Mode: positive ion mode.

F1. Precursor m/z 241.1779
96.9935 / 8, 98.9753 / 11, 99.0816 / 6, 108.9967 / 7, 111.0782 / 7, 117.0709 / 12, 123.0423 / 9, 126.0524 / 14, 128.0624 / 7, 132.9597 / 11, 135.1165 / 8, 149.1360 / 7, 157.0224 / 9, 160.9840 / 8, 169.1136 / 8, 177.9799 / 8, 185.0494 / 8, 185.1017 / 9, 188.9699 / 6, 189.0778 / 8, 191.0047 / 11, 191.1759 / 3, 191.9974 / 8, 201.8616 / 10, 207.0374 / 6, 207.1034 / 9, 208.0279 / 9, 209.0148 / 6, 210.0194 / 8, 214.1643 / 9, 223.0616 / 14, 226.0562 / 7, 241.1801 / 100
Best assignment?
Low-mass fragments fit 135.1165 C10H15+. RT = 4.4 min

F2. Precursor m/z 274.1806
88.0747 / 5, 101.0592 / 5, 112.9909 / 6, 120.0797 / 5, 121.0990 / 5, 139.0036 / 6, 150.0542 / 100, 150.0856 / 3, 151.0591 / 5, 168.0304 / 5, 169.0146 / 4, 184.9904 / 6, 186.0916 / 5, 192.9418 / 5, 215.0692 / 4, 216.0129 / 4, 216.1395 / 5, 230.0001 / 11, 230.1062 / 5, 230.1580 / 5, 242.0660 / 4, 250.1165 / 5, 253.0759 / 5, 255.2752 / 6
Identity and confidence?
Best ion formula, uncertain: C17H24NO2+. This scan alone may not settle the call. RT = 4.4 min

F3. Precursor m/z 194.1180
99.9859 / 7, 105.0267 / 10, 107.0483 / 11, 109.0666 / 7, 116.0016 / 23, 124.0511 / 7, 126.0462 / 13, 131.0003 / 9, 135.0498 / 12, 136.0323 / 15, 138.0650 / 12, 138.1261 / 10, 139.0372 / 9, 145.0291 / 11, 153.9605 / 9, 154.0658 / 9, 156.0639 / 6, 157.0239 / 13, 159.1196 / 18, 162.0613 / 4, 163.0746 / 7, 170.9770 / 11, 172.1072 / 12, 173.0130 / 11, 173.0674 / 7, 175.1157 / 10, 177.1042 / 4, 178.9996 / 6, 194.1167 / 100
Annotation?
Best ion formula, uncertain: C11H16NO2+. RT = 4.4 min

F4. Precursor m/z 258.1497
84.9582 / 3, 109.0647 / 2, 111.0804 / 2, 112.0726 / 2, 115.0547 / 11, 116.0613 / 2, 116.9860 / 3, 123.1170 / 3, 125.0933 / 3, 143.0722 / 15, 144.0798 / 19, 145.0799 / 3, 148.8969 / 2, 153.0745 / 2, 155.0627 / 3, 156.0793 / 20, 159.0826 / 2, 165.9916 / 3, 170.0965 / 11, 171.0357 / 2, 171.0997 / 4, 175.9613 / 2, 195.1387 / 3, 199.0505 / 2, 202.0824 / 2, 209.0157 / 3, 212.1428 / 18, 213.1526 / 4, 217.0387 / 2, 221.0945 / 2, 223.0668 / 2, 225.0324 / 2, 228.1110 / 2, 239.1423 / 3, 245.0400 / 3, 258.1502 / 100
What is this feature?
Likely formula C16H19NO2 ([M+H]+, ion C16H20NO2+). RT = 4.4 min

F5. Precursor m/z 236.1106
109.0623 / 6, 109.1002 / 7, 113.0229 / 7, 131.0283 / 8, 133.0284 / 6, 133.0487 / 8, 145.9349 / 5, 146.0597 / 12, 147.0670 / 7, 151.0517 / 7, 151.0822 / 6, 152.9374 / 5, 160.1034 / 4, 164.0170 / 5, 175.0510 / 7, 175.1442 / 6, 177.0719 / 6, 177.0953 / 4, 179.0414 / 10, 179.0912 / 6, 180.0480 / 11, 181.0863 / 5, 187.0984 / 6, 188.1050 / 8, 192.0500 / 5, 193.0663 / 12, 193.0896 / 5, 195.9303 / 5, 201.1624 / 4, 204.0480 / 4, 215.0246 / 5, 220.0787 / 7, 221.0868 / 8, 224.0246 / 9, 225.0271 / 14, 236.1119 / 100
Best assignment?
Best ion formula, uncertain: C13H18NOS+. The call may need more than this one scan. RT = 4.3 min

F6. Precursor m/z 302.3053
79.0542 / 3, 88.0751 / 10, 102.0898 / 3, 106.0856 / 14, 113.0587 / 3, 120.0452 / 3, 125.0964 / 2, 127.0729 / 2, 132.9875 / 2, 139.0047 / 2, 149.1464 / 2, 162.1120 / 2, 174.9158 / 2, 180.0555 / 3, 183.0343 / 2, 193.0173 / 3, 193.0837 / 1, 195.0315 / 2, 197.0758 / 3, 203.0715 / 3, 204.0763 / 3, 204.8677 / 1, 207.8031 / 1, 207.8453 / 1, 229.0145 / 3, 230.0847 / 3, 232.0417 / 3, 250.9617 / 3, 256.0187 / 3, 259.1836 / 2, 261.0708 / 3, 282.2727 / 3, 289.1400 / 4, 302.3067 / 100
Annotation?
Best ion formula, uncertain: C18H40NO2+. RT = 4.2 min

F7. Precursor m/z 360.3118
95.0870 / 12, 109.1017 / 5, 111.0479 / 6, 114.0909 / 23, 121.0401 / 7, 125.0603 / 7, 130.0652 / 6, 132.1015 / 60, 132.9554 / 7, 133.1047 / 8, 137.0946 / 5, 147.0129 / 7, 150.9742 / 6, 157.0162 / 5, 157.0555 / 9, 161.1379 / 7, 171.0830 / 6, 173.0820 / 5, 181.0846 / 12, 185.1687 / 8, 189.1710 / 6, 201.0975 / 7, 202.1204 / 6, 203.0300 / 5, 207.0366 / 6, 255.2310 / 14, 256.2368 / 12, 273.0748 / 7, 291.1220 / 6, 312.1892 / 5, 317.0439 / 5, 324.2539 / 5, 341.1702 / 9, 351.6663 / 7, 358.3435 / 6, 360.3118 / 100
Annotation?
Best ion formula, uncertain: C20H42NO4+. RT = 4.4 min

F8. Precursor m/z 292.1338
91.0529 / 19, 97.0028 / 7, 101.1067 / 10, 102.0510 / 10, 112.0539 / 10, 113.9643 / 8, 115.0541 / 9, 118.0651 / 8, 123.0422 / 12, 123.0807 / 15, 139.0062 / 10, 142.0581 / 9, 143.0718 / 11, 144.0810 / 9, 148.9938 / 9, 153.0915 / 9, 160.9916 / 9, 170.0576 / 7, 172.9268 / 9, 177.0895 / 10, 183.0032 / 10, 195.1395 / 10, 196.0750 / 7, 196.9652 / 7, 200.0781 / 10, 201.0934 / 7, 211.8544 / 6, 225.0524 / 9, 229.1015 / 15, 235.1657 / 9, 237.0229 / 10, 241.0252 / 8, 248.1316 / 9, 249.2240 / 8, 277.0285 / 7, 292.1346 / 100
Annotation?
Best ion formula, uncertain: C19H18NO2+. This scan alone may not settle the call. RT = 4.3 min

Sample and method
Sample origin: Eggerthella lenta
Instrument: maXis
Preparation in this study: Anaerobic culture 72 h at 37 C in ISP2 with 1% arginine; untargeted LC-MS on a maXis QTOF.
Strain: CC86D54
Medium: ISP2 with 1% arginine
Method: maXis
Setting: anaerobic, 37 C
Time: 72 h
Project: UCSF E lenta cultures of 30 isolates
